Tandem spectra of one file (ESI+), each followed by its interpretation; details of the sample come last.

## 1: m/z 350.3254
227.1999 100
70.0649 87
101.0593 55 C5H9O2+
89.0594 51
86.0961 50
87.0437 48 C4H7O2+
151.0959 41 C6H15O4+
71.0853 32 C5H11+
57.0697 29 C4H9+
72.0805 27
85.1009 21 C6H13+
133.0855 19
129.1017 18
327.1515 18
110.0709 18
116.0702 13
84.0441 12
318.1469 12
-> Tentative composition C19H44NO4+. Likely class: Organooxygen compounds. This scan alone may not settle the call. Retention 317 s.

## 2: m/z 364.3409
70.0649 100
89.0593 83
86.0961 65
151.0960 30 C6H15O4+
133.0854 28
57.0697 23 C4H9+
71.0853 23 C5H11+
72.0805 21
110.0708 20
84.0440 20
87.0437 19 C4H7O2+
129.1017 17
84.0804 16
313.1242 16
85.1008 14 C6H13+
116.0702 11
59.0489 10 C3H7O+
143.1174 9
-> Tentative composition C20H46NO4+. Retention 317 s.

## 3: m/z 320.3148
89.0593 100
86.0961 69
57.0697 40 C4H9+
70.0649 33
71.0853 32 C5H11+
85.1008 21 C6H13+
151.0960 18
157.1330 16
133.0854 13
244.1650 11
90.0627 10
129.1018 10
72.0805 8
84.0805 8
185.1278 7
107.0698 6 C4H11O3+
110.0708 6
226.1542 5
-> Tentative composition C18H42NO3+. This spectrum alone may not be enough to confirm it. Retention 317 s.

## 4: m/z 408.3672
89.0594 100
289.0248 52
133.0855 51
195.1222 44 C8H19O5+
229.0033 37
265.0393 32
363.3082 31 C20H43O5+
101.0594 31 C5H9O2+
118.0858 29
86.0962 28
218.9829 26
271.0139 26
71.0853 26 C5H11+
335.0302 25
385.1920 25
57.0697 24 C4H9+
72.0806 22
70.0650 22
-> Tentative composition C22H50NO5+. This spectrum alone may not be enough to confirm it. Retention 345 s.

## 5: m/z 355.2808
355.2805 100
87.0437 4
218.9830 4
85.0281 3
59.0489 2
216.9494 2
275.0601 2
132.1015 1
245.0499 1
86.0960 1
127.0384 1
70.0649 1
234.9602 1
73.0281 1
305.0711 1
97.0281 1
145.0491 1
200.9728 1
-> Small ions: 145.0491 C6H9O4+, 132.1015 C6H14NO2+, 127.0384 C6H7O3+, 97.0281 C5H5O2+, 87.0437 C4H7O2+, 86.0960 C5H12N+, 85.0281 C4H5O2+, 73.0281 C3H5O2+, 70.0649 C4H8N+, 59.0489 C3H7O+. Commonly read as 86.0960 (leucine or isoleucine immonium), 70.0649 (proline immonium), though other structures fit. Retention 347 s.

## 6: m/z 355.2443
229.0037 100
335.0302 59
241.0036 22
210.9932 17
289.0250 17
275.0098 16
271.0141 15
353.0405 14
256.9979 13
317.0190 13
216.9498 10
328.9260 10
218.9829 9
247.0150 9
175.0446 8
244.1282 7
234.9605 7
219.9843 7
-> Tentative composition C18H36NaO5+. This ion alone may not settle the call. Some main peaks are unassigned, so the spectrum may be mixed. Retention 349 s.

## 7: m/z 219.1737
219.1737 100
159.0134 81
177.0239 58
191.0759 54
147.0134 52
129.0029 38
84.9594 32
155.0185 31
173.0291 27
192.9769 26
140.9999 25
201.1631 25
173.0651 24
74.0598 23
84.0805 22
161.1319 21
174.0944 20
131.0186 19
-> Precursor loses H2O to 201.1631. Small ions: 161.1319 C12H17+. Retention 353 s.

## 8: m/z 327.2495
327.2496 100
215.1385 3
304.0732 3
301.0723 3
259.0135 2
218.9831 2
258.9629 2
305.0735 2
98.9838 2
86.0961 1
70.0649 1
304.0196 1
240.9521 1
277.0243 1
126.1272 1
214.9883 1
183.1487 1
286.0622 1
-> Small ions: 126.1272 C8H16N+, 86.0961 C5H12N+, 70.0649 C4H8N+. Commonly read as 86.0961 (leucine or isoleucine immonium), 70.0649 (proline immonium), though other structures fit. Retention 353 s.

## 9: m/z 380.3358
89.0594 100
195.1221 40 C8H19O5+
133.0855 40
71.0853 30 C5H11+
57.0697 26 C4H9+
85.1009 24 C6H13+
218.9832 23
177.1116 12
230.0053 11
335.2786 11 C18H39O5+
231.0016 10
219.9843 10
62.0599 10
220.9811 10
110.0710 9
151.0961 9 C6H15O4+
229.0035 8
156.0764 8
-> [M+NH4]+ of C20H42O5; probably 3,6,9,12-Tetraoxatetracosan-1-ol, CCCCCCCCCCCCOCCOCCOCCOCCO or a near isomer. Retention 361 s.
Ranked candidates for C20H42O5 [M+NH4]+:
- 3,6,9,12-Tetraoxatetracosan-1-ol, CCCCCCCCCCCCOCCOCCOCCOCCO, p=0.75
- 2-[2-[2-[2-(5-methylundecoxy)ethoxy]ethoxy]ethoxy]ethanol, CCCCCCC(C)CCCCOCCOCCOCCOCCO, p=0.05
- something else, p=0.20

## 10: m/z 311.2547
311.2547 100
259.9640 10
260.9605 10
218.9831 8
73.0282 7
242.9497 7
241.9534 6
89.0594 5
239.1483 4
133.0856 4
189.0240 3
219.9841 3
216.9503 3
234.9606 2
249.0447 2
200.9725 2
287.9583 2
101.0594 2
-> Small ions: 133.0856 C6H13O3+, 101.0594 C5H9O2+, 89.0594 C4H9O2+, 73.0282 C3H5O2+. Commonly read as 133.0856 (polyethylene glycol unit), 89.0594 (polyethylene glycol unit), though other structures fit. Retention 362 s.

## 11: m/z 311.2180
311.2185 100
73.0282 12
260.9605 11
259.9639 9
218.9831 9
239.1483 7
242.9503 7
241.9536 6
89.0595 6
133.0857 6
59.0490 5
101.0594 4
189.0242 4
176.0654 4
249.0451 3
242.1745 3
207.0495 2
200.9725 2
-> Small ions: 133.0857 C6H13O3+, 101.0594 C5H9O2+, 89.0595 C4H9O2+, 73.0282 C3H5O2+, 59.0490 C3H7O+. Commonly read as 133.0857 (polyethylene glycol unit), 89.0595 (polyethylene glycol unit), though other structures fit. Retention 365 s.

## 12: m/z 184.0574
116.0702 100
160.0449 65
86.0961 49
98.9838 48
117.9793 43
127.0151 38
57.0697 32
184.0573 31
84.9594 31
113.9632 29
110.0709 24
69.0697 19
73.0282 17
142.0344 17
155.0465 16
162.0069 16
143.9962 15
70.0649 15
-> Small ions: 116.0702 C5H10NO2+, 110.0709 C5H8N3+, 73.0282 C3H5O2+, 70.0649 C4H8N+, 57.0697 C4H9+. Commonly read as 110.0709 (histidine immonium), though other structures fit. Retention 367 s.

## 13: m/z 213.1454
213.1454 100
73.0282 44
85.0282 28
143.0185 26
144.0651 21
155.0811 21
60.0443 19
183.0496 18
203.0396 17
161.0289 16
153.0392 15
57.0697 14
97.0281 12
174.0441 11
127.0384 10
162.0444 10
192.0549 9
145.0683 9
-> Small ions: 155.0811 C7H11N2O2+, 57.0697 C4H9+. Retention 372 s.

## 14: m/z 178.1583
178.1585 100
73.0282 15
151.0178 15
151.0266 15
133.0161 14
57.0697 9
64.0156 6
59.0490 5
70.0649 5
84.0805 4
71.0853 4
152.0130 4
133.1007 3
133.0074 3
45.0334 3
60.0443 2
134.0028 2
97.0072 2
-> Tentative composition C12H20N+. This spectrum alone may not be enough to confirm it. Retention 374 s.

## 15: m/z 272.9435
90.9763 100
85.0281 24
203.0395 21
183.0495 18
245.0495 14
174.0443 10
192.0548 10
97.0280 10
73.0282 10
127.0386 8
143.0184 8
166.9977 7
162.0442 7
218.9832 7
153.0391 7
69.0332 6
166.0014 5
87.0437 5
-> Reads as inorganic or metal-containing ion. This scan alone may not settle the call. Retention 374 s.

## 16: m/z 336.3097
89.0594 100
151.0960 52 C6H15O4+
87.0438 31 C4H7O2+
133.0855 30
57.0697 27 C4H9+
71.0853 25 C5H11+
85.1009 19 C6H13+
59.0490 17 C3H7O+
203.1022 16
231.0968 7
107.0699 6 C4H11O3+
249.1339 5
200.0402 4
319.2831 4
90.0627 3
99.1165 3
-> [M+NH4]+ of C18H38O4; probably Triethylene Glycol Monododecyl Ether, CCCCCCCCCCCCOCCOCCOCCO or a near isomer. Likely class: Organooxygen compounds. Retention 377 s.
Ranked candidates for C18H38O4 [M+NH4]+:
- Triethylene Glycol Monododecyl Ether, CCCCCCCCCCCCOCCOCCOCCO, p=0.50
- something else, p=0.50

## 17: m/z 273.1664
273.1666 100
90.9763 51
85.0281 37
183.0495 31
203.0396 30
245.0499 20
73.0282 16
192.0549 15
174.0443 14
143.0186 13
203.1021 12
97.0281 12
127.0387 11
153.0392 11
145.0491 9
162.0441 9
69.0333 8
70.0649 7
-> Small ions: 73.0282 C3H5O2+, 70.0649 C4H8N+, 69.0333 C4H5O+. Retention 379 s.

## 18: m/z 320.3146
89.0594 100
57.0697 39 C4H9+
71.0853 29 C5H11+
85.1009 20 C6H13+
151.0961 17
133.0856 12
90.9764 11
105.0655 11
90.0627 10
60.0442 10
216.0972 8
232.0027 8
199.9884 8
201.0239 6
73.0282 6 C3H5O2+
85.0282 6
59.0490 5 C3H7O+
200.0763 5
-> Tentative composition C18H42NO3+. Retention 382 s.
Ranked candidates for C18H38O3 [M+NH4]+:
- 2-(2-tetradecoxyethoxy)ethanol, CCCCCCCCCCCCCCOCCOCCO, p=0.22
- something else, p=0.78

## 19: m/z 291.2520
89.0594 100
57.0697 40 C4H9+
71.0853 34 C5H11+
107.0699 28 C4H11O3+
85.1009 26 C6H13+
263.1159 20
202.0225 13
217.0917 12
133.0855 12
151.0960 12 C6H15O4+
181.0181 10
85.0281 9 C4H5O2+
211.0279 9
73.0281 8 C3H5O2+
245.1046 8
172.0124 7
59.0490 7 C3H7O+
190.0241 7
-> Tentatively 2-[2-(2-decoxyethoxy)ethoxy]ethanol, CCCCCCCCCCOCCOCCOCCO or a related isomer (C16H34O4, [M+H]+). Retention 383 s.
Ranked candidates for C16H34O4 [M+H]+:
- 2-[2-(2-decoxyethoxy)ethoxy]ethanol, CCCCCCCCCCOCCOCCOCCO, p=0.51
- 2-[2-(2-decan-2-yloxyethoxy)ethoxy]ethanol, CCCCCCCCC(C)OCCOCCOCCO, p=0.04
- something else, p=0.45

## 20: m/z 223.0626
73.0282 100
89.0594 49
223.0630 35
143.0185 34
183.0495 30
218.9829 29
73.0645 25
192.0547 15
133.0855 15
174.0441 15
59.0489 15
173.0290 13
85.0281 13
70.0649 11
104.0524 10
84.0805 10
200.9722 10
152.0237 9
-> Small ions: 133.0855 C6H13O3+, 89.0594 C4H9O2+, 85.0281 C4H5O2+, 84.0805 C5H10N+, 73.0645 C4H9O+, 73.0282 C3H5O2+, 70.0649 C4H8N+, 59.0489 C3H7O+. Commonly read as 89.0594 (polyethylene glycol unit), though other structures fit. Retention 388 s.

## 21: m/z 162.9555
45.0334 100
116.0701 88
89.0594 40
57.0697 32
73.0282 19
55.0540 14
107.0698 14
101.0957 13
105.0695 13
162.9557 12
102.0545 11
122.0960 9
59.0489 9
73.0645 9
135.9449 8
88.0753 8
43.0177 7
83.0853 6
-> Unassigned. Retention 406 s.

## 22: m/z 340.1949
73.0282 100 C3H5O2+
118.0859 81
87.0438 71 C4H7O2+
59.0489 54 C3H7O+
85.0281 49 C4H5O2+
101.0594 38 C5H9O2+
200.0434 36
191.0383 33
72.0806 29
245.0503 29
97.0282 29 C5H5O2+
127.0387 25 C6H7O3+
145.0488 24 C6H9O4+
203.0393 22
220.9737 20
183.0494 17 C5H11O7+
321.0483 16
174.0440 16
-> Tentative composition C14H30NO8+. Retention 406 s.

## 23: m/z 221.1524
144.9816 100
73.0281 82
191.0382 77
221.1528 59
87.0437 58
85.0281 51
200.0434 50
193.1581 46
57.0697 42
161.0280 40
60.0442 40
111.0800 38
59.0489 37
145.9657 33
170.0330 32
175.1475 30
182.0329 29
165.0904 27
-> Ion C14H21O2+, likely [M+H]+ of C14H20O2; structure open. Retention 407 s.

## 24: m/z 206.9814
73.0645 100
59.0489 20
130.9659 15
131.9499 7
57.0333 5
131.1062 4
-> Unassigned. Retention 411 s.

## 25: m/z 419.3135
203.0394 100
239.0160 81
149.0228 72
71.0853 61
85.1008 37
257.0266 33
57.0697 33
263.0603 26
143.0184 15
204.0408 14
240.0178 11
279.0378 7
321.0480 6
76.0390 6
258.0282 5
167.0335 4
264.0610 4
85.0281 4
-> Ion C26H43O4+, likely [M+H]+ of C26H42O4; structure open. Some main peaks are unassigned, so the spectrum may be mixed. Retention 411 s.

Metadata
Sample origin: Archangium primigenium
Instrument: Orbitrap Fusion
Method: Orbitrap Fusion
Data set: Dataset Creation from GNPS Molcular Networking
